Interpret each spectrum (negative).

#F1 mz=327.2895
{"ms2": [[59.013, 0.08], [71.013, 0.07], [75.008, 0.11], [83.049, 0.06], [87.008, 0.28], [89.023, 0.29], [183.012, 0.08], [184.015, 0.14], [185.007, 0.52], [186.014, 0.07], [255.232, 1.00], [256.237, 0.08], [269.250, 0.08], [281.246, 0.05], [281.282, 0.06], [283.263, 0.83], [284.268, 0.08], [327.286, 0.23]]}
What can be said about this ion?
Composition C20H39O3-; not identified further.

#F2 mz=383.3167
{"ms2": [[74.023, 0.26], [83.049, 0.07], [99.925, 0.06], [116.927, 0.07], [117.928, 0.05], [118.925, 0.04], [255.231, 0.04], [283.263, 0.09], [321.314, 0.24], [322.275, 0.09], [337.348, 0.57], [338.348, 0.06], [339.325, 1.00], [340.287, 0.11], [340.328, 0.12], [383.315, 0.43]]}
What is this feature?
C23H43O4-; most likely C23H44O4 as [M-H]-. No structure assigned. (p = 0.84).
Peak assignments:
83.049 = C5H7O-
255.231 = C16H31O2-
283.263 = C18H35O2-
321.314 = C22H41O-
339.325 = C22H43O2-
383.315 = precursor

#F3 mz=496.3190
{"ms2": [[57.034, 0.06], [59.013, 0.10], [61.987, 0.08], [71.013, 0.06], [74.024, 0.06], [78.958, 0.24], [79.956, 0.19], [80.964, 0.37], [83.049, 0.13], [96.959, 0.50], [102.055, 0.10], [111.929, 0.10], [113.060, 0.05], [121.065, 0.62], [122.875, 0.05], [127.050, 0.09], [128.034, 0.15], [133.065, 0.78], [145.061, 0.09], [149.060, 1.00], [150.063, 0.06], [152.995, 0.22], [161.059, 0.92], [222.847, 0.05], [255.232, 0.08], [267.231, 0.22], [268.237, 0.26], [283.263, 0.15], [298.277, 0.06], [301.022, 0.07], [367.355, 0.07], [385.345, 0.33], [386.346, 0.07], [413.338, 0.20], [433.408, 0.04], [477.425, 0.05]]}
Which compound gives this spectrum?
Small ions: 145.061 C5H9N2O3-, 128.034 C5H6NO3-, 127.050 C5H7N2O2-, 121.065 C8H9O-, 102.055 C4H8NO2-, 83.049 C5H7O-, 74.024 C2H4NO2-, 59.013 C2H3O2-, 57.034 C3H5O-.

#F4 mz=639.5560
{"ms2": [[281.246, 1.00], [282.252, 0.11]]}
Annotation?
Best ion formula, uncertain: C39H75O6-. This ion alone may not settle the call. (p = 0.85).
Peak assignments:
281.246 = C18H33O2-

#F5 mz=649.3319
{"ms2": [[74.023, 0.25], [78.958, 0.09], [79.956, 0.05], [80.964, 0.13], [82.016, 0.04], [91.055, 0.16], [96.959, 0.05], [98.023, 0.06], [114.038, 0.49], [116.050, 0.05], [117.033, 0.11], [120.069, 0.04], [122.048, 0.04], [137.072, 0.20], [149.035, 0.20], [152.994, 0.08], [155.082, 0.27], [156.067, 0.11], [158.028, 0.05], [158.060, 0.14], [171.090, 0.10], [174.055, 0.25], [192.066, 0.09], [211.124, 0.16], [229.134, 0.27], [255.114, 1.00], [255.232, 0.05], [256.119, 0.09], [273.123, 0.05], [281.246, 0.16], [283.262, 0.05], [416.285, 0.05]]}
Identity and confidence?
Small ions: 155.082 C7H11N2O2-, 137.072 C7H9N2O-, 91.055 C7H7-, 74.023 C2H4NO2-. Commonly read as 74.023 (glycinate), though other structures fit.

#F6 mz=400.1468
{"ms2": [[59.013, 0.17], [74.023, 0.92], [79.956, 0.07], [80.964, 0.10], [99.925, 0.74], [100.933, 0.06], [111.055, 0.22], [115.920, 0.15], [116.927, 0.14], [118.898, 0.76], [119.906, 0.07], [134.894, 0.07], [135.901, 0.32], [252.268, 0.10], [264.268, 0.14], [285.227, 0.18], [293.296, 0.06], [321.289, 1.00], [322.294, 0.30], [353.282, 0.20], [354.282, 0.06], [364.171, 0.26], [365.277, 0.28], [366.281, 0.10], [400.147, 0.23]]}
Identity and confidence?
Small ions: 111.055 C5H7N2O-, 74.023 C2H4NO2-, 59.013 C2H3O2-. Commonly read as 74.023 (glycinate), though other structures fit.

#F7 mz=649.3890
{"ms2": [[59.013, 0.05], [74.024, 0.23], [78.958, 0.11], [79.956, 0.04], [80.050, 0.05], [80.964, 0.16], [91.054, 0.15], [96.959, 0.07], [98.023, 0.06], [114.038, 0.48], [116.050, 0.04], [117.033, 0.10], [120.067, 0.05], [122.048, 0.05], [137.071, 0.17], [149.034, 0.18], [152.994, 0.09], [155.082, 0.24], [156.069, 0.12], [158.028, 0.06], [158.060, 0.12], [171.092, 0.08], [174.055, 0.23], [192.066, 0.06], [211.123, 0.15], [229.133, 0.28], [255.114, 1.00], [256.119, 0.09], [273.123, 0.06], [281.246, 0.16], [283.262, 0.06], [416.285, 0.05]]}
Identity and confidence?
Small ions: 171.092 C11H11N2-, 155.082 C7H11N2O2-, 137.071 C7H9N2O-, 91.054 C7H7-, 74.024 C2H4NO2-. Commonly read as 74.024 (glycinate), though other structures fit.

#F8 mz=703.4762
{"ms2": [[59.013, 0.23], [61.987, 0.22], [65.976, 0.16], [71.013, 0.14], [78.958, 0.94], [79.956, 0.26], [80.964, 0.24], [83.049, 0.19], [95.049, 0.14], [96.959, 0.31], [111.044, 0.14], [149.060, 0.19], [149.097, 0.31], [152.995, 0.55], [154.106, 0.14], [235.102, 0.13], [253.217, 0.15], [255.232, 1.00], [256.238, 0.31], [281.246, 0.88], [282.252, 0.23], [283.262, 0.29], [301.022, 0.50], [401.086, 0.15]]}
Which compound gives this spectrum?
Small ions: 95.049 C6H7O-, 83.049 C5H7O-, 59.013 C2H3O2-.

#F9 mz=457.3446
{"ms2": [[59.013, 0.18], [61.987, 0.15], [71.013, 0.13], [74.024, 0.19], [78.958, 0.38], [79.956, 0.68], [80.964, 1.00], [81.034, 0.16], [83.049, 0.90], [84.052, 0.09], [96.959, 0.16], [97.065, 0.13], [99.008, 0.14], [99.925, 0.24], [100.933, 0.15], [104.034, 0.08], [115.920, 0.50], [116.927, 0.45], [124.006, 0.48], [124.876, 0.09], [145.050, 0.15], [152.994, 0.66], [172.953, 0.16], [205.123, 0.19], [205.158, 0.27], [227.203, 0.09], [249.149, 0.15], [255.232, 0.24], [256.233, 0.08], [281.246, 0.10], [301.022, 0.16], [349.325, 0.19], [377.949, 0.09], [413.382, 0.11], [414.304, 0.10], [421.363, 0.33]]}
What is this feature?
Composition C27H50ClO3-; not identified further. This ion alone may not settle the call. Some main peaks are unassigned, so the spectrum may be mixed.

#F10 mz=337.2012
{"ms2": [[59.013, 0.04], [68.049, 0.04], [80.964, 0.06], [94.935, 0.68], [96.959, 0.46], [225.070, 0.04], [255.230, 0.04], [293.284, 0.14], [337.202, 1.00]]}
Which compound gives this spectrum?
Small ions: 68.049 C4H6N-, 59.013 C2H3O2-.

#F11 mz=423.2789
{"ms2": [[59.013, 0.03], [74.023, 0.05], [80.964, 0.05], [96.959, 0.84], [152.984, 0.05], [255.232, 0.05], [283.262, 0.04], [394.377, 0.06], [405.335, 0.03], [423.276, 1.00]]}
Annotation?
Small ions: 74.023 C2H4NO2-. Tentative formulas, best first: C21H43O6S- (score 0.40, explains 56%).

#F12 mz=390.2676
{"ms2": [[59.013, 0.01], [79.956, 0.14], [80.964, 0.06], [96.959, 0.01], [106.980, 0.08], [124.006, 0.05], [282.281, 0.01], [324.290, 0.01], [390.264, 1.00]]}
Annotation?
[M-H]- of C20H41NO4S; a weak lead is Tau-C18:0, CCCCCCCCCCCCCCCCCC(=O)NCCS(=O)(=O)O or something close to it. Likely class: Fatty Acyls. (p = 0.60).
Peak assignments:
59.013 = C2H3O2-
80.964 = HO3S-
96.959 = HO4S-
106.980 = C2H3O3S-
124.006 = C2H6NO3S-
390.264 = precursor
Possible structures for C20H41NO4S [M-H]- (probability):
Tau-C18:0, CCCCCCCCCCCCCCCCCC(=O)NCCS(=O)(=O)O, p=0.60
something else, p=0.40

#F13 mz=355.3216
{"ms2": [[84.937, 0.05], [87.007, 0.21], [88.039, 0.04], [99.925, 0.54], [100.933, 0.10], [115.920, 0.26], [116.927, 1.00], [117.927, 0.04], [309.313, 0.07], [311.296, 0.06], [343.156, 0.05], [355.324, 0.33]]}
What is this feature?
C22H43O3-; most likely C22H44O3 as [M-H]-. No structure assigned. Some main peaks are unassigned, so the spectrum may be mixed.

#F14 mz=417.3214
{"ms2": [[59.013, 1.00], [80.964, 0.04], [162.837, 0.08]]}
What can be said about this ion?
Best ion formula, uncertain: C23H45O6-. (p = 0.61).
Peak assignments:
59.013 = C2H3O2-

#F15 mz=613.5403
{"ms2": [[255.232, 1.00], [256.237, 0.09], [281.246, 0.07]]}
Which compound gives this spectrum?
Best ion formula, uncertain: C37H73O6-. (p = 0.60).
Peak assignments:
255.232 = C16H31O2-
281.246 = C18H33O2-

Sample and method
Organism listed for the study: Rattus norvegicus
Mass spectrometer: Thermo Q Exactive HF-X Orbitrap
Run details: method: negative ion mode, reversed phase HSS T3; material: Rat H9C2 cell line; chromatography: Reversed phase; ACQUITY UPLC HSS T3 (100 x 2.1mm,1.8um)
Title: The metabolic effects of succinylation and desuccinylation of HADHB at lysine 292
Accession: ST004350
